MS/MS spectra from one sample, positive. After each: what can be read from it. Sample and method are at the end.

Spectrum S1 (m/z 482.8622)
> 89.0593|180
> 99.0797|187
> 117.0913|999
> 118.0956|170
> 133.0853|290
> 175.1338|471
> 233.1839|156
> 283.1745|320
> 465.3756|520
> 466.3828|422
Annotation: By mass alone: 117.0913 C6H13O2+, 89.0593 C4H9O2+. Often a marker: 89.0593 (polyethylene glycol unit); isomers are possible. Elutes at 395 s.

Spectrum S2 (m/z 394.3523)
> 85.1033|63
> 89.0602|141
> 113.1311|49
> 133.0872|181
> 151.0964|50 C6H15O4+
> 195.1220|898 C8H19O5+ loss of C13H29N
> 377.3262|999 C21H45O5+ loss of NH3
> 378.3281|210
> 379.3100|87
> 379.3360|87
Annotation: Ion formula probably C21H48NO5+. This scan alone may not settle the call. Elutes at 401 s.

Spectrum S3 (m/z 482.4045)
> 85.1014|211 C6H13+
> 89.0580|127
> 99.0805|137 C6H11O+
> 117.0930|344
> 175.1300|410
> 233.1705|217
> 283.1735|436 C12H27O7+ loss of C13H29N
> 465.3787|999 C25H53O7+ loss of NH3
> 466.3839|251
> 482.4065|847 C25H56NO7+ (precursor)
Annotation: Ion C25H56NO7+, likely [M+NH4]+ of C25H52O7; structure open. This scan alone may not settle the call. Elutes at 397 s.
Structure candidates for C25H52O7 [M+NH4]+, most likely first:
27% CCCCCCCCCCCCCOCCOCCOCCOCCOCCOCCO
12% CC(C)CCCCCCCCCCOCCOCCOCCOCCOCCOCCO
61% none of these

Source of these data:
MS platform: maXis
Study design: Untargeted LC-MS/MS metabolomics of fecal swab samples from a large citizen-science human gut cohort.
This injection: run type: blank
Study: AmericanGut3K dataset
Repository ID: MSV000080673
